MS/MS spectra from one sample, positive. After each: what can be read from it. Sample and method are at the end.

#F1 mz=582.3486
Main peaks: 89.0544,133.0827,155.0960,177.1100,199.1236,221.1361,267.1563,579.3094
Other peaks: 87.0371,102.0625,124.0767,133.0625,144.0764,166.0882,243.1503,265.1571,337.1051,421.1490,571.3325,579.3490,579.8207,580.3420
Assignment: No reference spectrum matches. No formula scored well. Low-mass fragments fit 124.0767 C7H10NO+. RT 3.0 min.

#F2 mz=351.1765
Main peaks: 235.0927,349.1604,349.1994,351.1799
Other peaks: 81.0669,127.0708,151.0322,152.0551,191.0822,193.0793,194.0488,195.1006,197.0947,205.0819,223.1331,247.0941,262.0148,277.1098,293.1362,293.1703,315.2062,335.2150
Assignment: Ion formula probably C17H28NaO6+. The call may need more than this one scan. RT 3.0 min.

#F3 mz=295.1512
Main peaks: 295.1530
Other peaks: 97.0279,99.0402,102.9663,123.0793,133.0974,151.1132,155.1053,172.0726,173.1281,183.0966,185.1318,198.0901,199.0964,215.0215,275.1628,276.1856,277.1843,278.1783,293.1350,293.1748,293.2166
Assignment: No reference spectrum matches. No formula scored well. Mass differences fit C6H10O5 to 133.0974. RT 3.1 min.

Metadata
Organism or sample type: Homo sapiens
Acquired on: maXis
Study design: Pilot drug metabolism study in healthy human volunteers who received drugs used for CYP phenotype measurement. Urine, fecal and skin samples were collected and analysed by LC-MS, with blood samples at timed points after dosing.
Sample: clinical group: healthy; material: skin
Study: DrugMetabolism
Tags: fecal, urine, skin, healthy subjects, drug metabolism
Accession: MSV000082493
